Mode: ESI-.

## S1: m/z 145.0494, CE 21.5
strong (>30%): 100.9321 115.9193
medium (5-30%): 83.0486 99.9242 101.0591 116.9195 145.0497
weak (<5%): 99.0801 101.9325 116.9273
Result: Reads as inorganic or metal-containing ion. Estimated probability 0.80. The spectrum may be mixed. Eluted at 927 s.

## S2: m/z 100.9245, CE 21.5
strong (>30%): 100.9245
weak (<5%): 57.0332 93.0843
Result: Reads as inorganic or metal-containing ion. This scan alone may not settle the call. Estimated probability 0.78. The spectrum may be mixed. Eluted at 927 s.

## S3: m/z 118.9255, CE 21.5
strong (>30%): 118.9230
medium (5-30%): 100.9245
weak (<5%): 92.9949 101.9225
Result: Reads as inorganic or metal-containing ion. This scan alone may not settle the call. Estimated probability 0.78. The spectrum may be mixed. Eluted at 927 s.

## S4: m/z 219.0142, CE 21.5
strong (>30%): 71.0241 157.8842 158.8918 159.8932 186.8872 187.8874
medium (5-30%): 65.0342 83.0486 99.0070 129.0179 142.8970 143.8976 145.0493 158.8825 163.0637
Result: Reads as inorganic or metal-containing ion. Estimated probability 0.80. The spectrum may be mixed. Eluted at 927 s.

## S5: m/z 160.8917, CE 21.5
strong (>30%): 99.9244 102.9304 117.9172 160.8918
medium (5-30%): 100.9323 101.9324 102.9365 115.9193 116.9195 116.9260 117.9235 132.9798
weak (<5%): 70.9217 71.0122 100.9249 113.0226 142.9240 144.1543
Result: Reads as inorganic or metal-containing ion. Estimated probability 0.80. The spectrum may be mixed. Eluted at 927 s.

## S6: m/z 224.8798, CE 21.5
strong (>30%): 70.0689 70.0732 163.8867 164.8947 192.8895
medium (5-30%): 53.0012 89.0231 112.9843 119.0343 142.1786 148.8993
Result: Reads as inorganic or metal-containing ion. Estimated probability 0.80. Eluted at 927 s.

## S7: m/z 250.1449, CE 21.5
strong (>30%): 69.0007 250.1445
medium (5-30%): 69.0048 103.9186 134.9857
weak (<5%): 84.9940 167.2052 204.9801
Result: Reads as inorganic or metal-containing ion. This scan alone may not settle the call. Estimated probability 0.78. Eluted at 928 s.

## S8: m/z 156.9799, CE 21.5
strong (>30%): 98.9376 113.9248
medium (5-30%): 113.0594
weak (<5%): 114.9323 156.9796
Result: Reads as inorganic or metal-containing ion. Estimated probability 0.80. Eluted at 928 s.

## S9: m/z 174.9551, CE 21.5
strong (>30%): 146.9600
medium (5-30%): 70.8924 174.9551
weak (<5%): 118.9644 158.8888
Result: Reads as inorganic or metal-containing ion. This scan alone may not settle the call. Estimated probability 0.78. Eluted at 928 s.

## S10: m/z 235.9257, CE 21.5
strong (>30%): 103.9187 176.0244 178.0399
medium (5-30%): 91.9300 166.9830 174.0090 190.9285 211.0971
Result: Reads as inorganic or metal-containing ion. This scan alone may not settle the call. Estimated probability 0.78. Eluted at 928 s.

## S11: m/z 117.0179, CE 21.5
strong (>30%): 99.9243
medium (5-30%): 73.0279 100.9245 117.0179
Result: Reads as inorganic or metal-containing ion. Estimated probability 0.80. The spectrum may be mixed. Eluted at 929 s.

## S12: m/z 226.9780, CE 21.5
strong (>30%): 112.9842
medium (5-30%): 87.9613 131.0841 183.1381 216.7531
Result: Reads as inorganic or metal-containing ion. Estimated probability 0.65. Eluted at 929 s.

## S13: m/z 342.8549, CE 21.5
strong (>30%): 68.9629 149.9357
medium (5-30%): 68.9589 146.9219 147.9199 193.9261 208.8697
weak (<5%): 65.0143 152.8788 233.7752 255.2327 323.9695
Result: Reads as inorganic or metal-containing ion. Estimated probability 0.80. Eluted at 929 s.

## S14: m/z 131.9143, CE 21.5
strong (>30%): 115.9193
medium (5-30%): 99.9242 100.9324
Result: Reads as inorganic or metal-containing ion. This scan alone may not settle the call. Estimated probability 0.78. Eluted at 929 s.

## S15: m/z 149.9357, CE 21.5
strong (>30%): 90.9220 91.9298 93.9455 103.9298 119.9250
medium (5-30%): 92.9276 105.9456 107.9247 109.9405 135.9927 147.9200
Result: Reads as inorganic or metal-containing ion. Estimated probability 0.80. Eluted at 930 s.

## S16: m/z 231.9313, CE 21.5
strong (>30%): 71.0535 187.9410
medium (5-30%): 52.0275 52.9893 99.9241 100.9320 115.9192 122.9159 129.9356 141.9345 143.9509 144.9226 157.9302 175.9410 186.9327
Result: Reads as inorganic or metal-containing ion. Estimated probability 0.80. Eluted at 930 s.

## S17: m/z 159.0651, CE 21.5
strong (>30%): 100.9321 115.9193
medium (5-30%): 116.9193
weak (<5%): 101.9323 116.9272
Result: Reads as inorganic or metal-containing ion. Estimated probability 0.80. The spectrum may be mixed. Eluted at 930 s.

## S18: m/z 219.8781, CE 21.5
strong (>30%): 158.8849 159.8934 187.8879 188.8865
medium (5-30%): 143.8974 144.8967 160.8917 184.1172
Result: Reads as inorganic or metal-containing ion. Estimated probability 0.80. Eluted at 930 s.

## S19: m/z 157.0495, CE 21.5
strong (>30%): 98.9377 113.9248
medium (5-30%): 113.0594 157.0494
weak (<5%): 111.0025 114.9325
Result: Reads as inorganic or metal-containing ion. Estimated probability 0.80. The spectrum may be mixed. Eluted at 930 s.

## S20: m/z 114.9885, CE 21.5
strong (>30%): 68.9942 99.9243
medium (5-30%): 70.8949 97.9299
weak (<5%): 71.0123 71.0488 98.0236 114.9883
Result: Reads as inorganic or metal-containing ion. This scan alone may not settle the call. Estimated probability 0.78. The spectrum may be mixed. Eluted at 931 s.

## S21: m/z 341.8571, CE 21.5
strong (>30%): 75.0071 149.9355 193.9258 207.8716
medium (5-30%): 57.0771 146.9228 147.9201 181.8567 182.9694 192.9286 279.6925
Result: Reads as inorganic or metal-containing ion. Estimated probability 0.80. Eluted at 931 s.

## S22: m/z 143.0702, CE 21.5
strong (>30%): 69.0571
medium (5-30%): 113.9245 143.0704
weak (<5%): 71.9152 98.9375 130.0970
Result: Reads as inorganic or metal-containing ion. This scan alone may not settle the call. Estimated probability 0.78. The spectrum may be mixed. Eluted at 932 s.

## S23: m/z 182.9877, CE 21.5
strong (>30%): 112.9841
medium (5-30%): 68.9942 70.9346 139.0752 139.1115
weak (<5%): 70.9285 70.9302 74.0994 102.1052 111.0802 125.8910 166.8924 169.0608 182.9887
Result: Reads as inorganic or metal-containing ion. Estimated probability 0.80. Eluted at 932 s.

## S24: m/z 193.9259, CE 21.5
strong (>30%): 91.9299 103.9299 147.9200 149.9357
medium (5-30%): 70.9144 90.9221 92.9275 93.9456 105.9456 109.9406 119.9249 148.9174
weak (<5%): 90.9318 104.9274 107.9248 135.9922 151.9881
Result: Reads as inorganic or metal-containing ion. Estimated probability 0.80. Eluted at 933 s.

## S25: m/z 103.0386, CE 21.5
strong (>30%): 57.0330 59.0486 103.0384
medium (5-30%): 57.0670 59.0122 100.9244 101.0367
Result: Mass differences fit CO2 to 59.0486, CH2O2 to 57.0330. No formula scored well. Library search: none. Eluted at 933 s.

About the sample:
Species: Solanum lycopersicum
Instrument: Thermo Q Exactive Plus Orbitrap
Treatment: hypoxia (48 h waterlogging)
Extract: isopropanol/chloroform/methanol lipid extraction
Strain: Moneymaker
Material: roots
Method: C30 reversed phase, negative mode
Study: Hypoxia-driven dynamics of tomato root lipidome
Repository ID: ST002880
